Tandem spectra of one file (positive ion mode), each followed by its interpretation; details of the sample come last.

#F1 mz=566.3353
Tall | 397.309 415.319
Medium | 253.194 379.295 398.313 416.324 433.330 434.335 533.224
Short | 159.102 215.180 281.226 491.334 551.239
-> Ion formula C27H52NO9S+; adduct and structure open. This ion alone may not settle the call. RT = 4.3 min

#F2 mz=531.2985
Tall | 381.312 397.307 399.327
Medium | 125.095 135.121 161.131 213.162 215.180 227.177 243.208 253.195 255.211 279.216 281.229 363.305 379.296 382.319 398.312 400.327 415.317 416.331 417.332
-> Ion formula C27H47O8S+; adduct and structure open. Some main peaks are unassigned, so the spectrum may be mixed. RT = 4.8 min

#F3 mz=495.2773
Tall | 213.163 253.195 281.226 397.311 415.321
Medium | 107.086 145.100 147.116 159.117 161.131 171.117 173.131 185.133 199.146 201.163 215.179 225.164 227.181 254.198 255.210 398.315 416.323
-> Likely formula C27H46O8S ([M+H-2H2O]+, ion C27H43O6S+). Class: Steroids and steroid derivatives. (p = 0.80). RT = 4.2 min.
Peaks: 107.086: C8H11+ | 145.100: C11H13+ | 147.116: C11H15+ | 159.117: C12H15+ | 171.117: C13H15+ | 185.133: C14H17+ | 201.163: C15H21+ | 213.163: C16H21+ | 215.179: C16H23+ | 225.164: C17H21+ | 253.195: C19H25+ | 255.210: C19H27+ | 281.226: C21H29+ | 397.311: C27H41O2+ (loss of H2O4S) | 415.321: C27H43O3+ (loss of SO3)
Candidates for C27H46O8S [M+H-2H2O]+, with the chance of each: CC(CCC1OCC1COS(=O)(=O)O)C1CCC2C3C(O)CC4CC(O)CCC4(C)C3CC(O)C12C (in silico): 8% | CC(COS(=O)(=O)O)C(=O)CCC(C)C1CCC2C3C(O)CC4CC(O)CCC4(C)C3CC(O)C12C (in silico): 3% | something else: 89%

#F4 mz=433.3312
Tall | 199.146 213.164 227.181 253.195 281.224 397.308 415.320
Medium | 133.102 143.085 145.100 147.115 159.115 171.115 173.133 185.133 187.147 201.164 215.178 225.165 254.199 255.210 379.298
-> Best ion formula, uncertain: C27H45O4+. This ion alone may not settle the call. RT = 4.1 min

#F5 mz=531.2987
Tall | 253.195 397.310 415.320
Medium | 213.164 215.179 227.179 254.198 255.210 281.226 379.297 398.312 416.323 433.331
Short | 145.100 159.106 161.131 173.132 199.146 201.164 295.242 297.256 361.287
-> Best ion formula, uncertain: C27H47O8S+. This ion alone may not settle the call. RT = 4.1 min

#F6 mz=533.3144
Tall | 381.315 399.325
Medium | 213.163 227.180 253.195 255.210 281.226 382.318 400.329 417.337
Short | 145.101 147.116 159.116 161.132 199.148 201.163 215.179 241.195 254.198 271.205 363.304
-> Ion formula C27H49O8S+; adduct and structure open. RT = 4.6 min

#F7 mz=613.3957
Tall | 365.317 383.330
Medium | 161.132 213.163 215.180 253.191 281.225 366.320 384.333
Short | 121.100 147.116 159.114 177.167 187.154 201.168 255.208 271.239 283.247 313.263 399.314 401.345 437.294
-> Best ion formula, uncertain: C33H57O10+. A better scan would help confirm this. Some main peaks are unassigned, so the spectrum may be mixed. RT = 5.1 min

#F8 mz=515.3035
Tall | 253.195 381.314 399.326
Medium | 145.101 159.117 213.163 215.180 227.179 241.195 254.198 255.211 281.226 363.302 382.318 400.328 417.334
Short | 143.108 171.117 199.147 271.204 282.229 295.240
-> Best ion formula, uncertain: C27H47O7S+. This ion alone may not settle the call. RT = 4.7 min

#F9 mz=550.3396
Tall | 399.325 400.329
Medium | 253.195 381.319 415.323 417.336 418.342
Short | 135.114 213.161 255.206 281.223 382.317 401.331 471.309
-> Best ion formula, uncertain: C27H52NO8S+. This ion alone may not settle the call. RT = 4.7 min

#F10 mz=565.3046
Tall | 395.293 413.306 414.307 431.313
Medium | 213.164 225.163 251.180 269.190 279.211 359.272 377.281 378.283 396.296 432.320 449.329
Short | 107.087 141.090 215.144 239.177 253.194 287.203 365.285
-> Ion formula C27H49O10S+; adduct and structure open. This ion alone may not settle the call. RT = 3.9 min

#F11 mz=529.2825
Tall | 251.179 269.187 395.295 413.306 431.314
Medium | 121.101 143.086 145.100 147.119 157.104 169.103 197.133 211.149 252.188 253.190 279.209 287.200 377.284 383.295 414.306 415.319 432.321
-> Best ion formula, uncertain: C27H45O8S+. This ion alone may not settle the call. RT = 4.0 min

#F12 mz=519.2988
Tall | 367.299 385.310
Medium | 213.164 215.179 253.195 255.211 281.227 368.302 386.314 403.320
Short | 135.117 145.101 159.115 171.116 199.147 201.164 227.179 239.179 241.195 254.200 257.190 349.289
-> Ion formula C26H47O8S+; adduct and structure open. RT = 4.5 min

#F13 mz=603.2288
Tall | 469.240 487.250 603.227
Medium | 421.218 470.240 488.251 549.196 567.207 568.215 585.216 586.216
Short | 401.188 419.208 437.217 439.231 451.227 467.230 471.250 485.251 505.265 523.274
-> Mass differences fit 2 H2O to 567.207, 3 H2O to 549.196. Formula: undetermined. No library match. RT = 4.3 min

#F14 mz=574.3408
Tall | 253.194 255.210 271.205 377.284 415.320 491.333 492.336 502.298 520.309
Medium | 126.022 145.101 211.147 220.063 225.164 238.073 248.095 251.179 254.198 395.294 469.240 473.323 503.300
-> Likely formula C29H51NO8S ([M+H]+, ion C29H52NO8S+). Class: Steroids and steroid derivatives. (p = 0.97). RT = 4.2 min.
Peaks: 126.022: C2H8NO3S+ | 145.101: C11H13+ | 220.063: C8H14NO4S+ | 225.164: C17H21+ | 238.073: C8H16NO5S+ | 248.095: C10H18NO4S+ | 251.179: C19H23+ | 253.194: C19H25+ | 255.210: C19H27+ | 271.205: C19H27O+ | 377.284: C27H37O+ | 395.294: C27H39O2+ | 415.320: C27H43O3+ | 492.336: C25H50NO6S+ (loss of C4H2O2) | 502.298: C29H44NO4S+ (loss of H8O4) | 520.309: C29H46NO5S+ (loss of 3 H2O)
Candidates for C29H51NO8S [M+H]+, with the chance of each: CC(CCC(O)C(C)C1CCC2C3C(O)CC4CC(O)CCC4(C)C3CC(O)C12C)C(=O)NCCS(=O)(=O)O (in silico): 13% | something else: 87%

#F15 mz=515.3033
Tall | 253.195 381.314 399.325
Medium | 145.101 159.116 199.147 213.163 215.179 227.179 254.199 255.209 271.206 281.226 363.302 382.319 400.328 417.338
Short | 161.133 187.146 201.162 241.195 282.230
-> Ion formula C27H47O7S+; adduct and structure open. Some main peaks are unassigned, so the spectrum may be mixed. RT = 4.6 min

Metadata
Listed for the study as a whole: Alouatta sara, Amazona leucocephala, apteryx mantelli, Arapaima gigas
Mass spectrometer: maXis
Method: Kinetex Polar C18, qTOF maXis, positive mode
Extract: methanol, 6x diluted
Data set: FB-IIN-GNPS Bile acids animal extracts 88 pos
Accession: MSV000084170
